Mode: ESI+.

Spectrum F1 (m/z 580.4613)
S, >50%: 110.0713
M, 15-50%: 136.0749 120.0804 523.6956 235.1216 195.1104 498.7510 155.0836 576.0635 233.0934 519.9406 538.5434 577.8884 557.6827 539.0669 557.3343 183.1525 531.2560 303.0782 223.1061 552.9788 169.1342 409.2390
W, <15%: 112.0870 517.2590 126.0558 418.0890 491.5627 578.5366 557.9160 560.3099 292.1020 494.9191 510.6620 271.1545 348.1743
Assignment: Fragments with one fitting formula: 169.1342 C9H17N2O+, 126.0558 C6H8NO2+, 120.0804 C8H10N+, 112.0870 C5H10N3+, 110.0713 C5H8N3+. Possible markers: 120.0804 (phenylalanine immonium), 110.0713 (histidine immonium). Formula: undetermined. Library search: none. The spectrum may be mixed. Observed at 9.5 min. Energy setting: 15.

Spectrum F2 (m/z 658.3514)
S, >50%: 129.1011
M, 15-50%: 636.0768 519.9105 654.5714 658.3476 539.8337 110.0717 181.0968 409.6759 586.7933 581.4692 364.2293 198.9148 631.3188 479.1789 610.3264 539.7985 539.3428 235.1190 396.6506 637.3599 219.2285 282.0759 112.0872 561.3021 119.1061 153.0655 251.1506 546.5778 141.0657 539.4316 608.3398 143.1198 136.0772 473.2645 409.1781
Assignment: Fragments with one fitting formula: 141.0657 C6H9N2O2+, 119.1061 C6H15O2+, 112.0872 C5H10N3+. Formula: undetermined. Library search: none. The spectrum may be mixed. Observed at 9.0 min. Energy setting: 15.

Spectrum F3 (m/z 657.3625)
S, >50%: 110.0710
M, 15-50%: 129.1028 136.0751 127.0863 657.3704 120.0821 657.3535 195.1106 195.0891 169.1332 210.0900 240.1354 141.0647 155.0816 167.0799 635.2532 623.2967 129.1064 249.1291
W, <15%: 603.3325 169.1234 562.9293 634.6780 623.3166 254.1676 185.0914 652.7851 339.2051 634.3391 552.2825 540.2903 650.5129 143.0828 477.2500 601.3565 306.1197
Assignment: Fragments with one fitting formula: 129.1028 C6H13N2O+, 110.0710 C5H8N3+. Possible markers: 110.0710 (histidine immonium). Formula: undetermined. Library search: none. The spectrum may be mixed. Observed at 9.7 min. Energy setting: 15.

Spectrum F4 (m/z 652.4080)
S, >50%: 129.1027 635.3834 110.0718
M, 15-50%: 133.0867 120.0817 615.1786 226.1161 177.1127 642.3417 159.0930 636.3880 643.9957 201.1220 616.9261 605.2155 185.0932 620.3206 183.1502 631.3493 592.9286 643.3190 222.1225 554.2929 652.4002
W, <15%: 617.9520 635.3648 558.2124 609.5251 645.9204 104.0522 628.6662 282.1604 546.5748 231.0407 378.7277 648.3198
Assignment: Ion formula probably C28H62NO15+. This scan alone may not settle the call. Much of the strong signal is not assigned to this ion. The spectrum may be mixed. Observed at 9.6 min. Energy setting: 15.

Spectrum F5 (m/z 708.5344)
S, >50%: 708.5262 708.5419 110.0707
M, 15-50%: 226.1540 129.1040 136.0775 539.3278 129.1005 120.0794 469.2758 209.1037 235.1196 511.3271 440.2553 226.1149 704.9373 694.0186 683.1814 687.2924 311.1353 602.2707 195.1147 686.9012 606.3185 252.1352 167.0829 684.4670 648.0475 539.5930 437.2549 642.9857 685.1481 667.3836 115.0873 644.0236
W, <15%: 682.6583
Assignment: Fragments with one fitting formula: 115.0873 C5H11N2O+, 110.0707 C5H8N3+. Possible markers: 110.0707 (histidine immonium). Formula: undetermined. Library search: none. The spectrum may be mixed. Observed at 9.6 min. Energy setting: 15.

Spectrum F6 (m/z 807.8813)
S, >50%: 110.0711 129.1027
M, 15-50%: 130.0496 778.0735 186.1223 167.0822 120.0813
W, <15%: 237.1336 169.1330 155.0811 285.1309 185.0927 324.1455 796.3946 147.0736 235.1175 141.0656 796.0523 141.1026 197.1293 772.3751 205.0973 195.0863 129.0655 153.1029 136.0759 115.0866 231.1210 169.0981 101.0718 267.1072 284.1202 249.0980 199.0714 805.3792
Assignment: Fragments with one fitting formula: 153.1029 C8H13N2O+, 141.1026 C7H13N2O+, 141.0656 C6H9N2O2+, 136.0759 C8H10NO+, 130.0496 C5H8NO3+, 129.1027 C6H13N2O+, 129.0655 C5H9N2O2+, 120.0813 C8H10N+, 115.0866 C5H11N2O+, 110.0711 C5H8N3+, 101.0718 C4H9N2O+. Possible markers: 120.0813 (phenylalanine immonium), 110.0711 (histidine immonium). Formula: undetermined. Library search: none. The spectrum may be mixed. Observed at 9.7 min. Energy setting: 15.

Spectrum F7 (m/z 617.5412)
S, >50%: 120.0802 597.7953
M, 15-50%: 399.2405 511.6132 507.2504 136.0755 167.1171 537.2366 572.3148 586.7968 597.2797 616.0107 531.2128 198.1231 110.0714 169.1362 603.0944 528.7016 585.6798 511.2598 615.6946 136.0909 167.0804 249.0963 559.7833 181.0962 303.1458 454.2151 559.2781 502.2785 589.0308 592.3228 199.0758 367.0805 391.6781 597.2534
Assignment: Fragments with one fitting formula: 120.0802 C8H10N+, 110.0714 C5H8N3+. Possible markers: 120.0802 (phenylalanine immonium), 110.0714 (histidine immonium). Formula: undetermined. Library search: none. The spectrum may be mixed. Observed at 9.2 min. Energy setting: 15.

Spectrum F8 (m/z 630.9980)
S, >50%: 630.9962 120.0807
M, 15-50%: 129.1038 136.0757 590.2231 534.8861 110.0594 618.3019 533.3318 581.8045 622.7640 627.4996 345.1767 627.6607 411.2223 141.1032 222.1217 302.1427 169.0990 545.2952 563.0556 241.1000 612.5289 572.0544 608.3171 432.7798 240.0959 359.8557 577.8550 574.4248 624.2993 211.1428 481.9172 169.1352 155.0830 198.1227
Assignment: Fragments with one fitting formula: 141.1032 C7H13N2O+, 120.0807 C8H10N+. Possible markers: 120.0807 (phenylalanine immonium). Formula: undetermined. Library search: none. The spectrum may be mixed. Observed at 9.2 min. Energy setting: 15.

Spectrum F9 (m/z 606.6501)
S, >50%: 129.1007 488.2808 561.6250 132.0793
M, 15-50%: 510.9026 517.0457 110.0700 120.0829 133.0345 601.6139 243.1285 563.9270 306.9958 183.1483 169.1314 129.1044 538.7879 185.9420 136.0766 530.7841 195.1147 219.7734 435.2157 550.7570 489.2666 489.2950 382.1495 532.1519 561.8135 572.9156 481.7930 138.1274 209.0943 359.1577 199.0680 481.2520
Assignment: Fragments with one fitting formula: 138.1274 C9H16N+, 136.0766 C8H10NO+. Possible markers: 136.0766 (tyrosine immonium). Formula: undetermined. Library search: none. The spectrum may be mixed. Observed at 9.0 min. Energy setting: 15.

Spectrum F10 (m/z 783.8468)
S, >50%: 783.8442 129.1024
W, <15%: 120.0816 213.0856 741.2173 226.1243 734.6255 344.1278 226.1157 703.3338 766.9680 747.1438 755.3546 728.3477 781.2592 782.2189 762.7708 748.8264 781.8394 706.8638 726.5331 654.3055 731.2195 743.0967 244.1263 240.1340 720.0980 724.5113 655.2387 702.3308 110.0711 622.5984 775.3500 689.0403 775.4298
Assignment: Fragments with one fitting formula: 129.1024 C6H13N2O+, 120.0816 C8H10N+, 110.0711 C5H8N3+. Possible markers: 120.0816 (phenylalanine immonium). Formula: undetermined. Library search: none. The spectrum may be mixed. Observed at 9.4 min. Energy setting: 15.

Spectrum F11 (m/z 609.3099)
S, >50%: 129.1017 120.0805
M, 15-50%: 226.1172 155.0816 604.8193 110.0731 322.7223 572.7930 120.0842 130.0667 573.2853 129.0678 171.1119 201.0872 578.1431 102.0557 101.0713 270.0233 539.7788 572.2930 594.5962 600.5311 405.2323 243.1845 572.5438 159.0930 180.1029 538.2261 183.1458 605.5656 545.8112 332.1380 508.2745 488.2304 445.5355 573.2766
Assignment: Fragments with one fitting formula: 120.0805 C8H10N+, 102.0557 C4H8NO2+, 101.0713 C4H9N2O+. Possible markers: 120.0805 (phenylalanine immonium). Formula: undetermined. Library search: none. The spectrum may be mixed. Observed at 9.5 min. Energy setting: 15.

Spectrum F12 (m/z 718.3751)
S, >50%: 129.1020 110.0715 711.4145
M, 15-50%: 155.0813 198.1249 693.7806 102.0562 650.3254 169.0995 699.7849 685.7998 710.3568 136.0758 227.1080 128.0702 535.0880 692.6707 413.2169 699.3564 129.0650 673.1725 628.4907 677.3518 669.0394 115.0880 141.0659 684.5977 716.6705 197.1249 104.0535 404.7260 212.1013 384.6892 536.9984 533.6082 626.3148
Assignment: Fragments with one fitting formula: 141.0659 C6H9N2O2+, 136.0758 C8H10NO+, 110.0715 C5H8N3+. Possible markers: 136.0758 (tyrosine immonium), 110.0715 (histidine immonium). Formula: undetermined. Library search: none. The spectrum may be mixed. Observed at 9.6 min. Energy setting: 15.

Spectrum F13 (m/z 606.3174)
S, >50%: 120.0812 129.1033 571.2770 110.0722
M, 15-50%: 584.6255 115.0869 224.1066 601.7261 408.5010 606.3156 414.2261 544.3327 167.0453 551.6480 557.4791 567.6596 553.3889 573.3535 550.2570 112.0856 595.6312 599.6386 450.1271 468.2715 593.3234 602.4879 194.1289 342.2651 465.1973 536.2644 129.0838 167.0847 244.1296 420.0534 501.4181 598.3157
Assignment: Fragments with one fitting formula: 120.0812 C8H10N+, 115.0869 C5H11N2O+. Possible markers: 120.0812 (phenylalanine immonium). Formula: undetermined. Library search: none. The spectrum may be mixed. Observed at 9.4 min. Energy setting: 15.

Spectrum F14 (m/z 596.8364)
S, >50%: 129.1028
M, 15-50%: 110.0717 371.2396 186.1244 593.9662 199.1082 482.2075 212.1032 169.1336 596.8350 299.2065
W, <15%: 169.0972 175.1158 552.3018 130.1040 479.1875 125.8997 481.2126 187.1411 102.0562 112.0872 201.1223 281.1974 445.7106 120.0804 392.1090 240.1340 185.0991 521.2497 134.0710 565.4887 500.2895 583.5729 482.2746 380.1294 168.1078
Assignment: Fragments with one fitting formula: 134.0710 C7H8N3+, 129.1028 C6H13N2O+, 120.0804 C8H10N+, 112.0872 C5H10N3+. Formula: undetermined. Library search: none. The spectrum may be mixed. Observed at 9.6 min. Energy setting: 15.

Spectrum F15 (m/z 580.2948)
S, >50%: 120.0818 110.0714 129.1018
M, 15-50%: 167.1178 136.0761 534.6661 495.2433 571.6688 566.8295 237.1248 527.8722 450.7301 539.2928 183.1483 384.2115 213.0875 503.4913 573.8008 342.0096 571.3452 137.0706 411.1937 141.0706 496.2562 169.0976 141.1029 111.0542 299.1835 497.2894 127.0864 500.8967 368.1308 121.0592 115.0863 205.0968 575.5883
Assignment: Fragments with one fitting formula: 169.0976 C8H13N2O2+, 141.1029 C7H13N2O+, 141.0706 C11H9+, 136.0761 C8H10NO+, 115.0863 C5H11N2O+, 110.0714 C5H8N3+. Possible markers: 136.0761 (tyrosine immonium), 110.0714 (histidine immonium). Formula: undetermined. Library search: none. The spectrum may be mixed. Observed at 9.6 min. Energy setting: 15.

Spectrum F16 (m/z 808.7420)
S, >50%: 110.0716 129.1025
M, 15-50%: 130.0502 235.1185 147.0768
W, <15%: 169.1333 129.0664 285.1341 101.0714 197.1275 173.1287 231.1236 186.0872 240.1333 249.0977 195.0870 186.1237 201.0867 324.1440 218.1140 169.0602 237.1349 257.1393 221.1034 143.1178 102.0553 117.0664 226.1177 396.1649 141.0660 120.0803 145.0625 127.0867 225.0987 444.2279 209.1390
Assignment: Fragments with one fitting formula: 147.0768 C5H11N2O3+, 141.0660 C6H9N2O2+, 130.0502 C5H8NO3+, 129.1025 C6H13N2O+, 129.0664 C5H9N2O2+, 127.0867 C6H11N2O+, 120.0803 C8H10N+, 117.0664 C4H9N2O2+, 102.0553 C4H8NO2+, 101.0714 C4H9N2O+. Formula: undetermined. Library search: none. The spectrum may be mixed. Observed at 9.7 min. Energy setting: 15.

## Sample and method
Acquired on: Waters SYNAPT G2-S
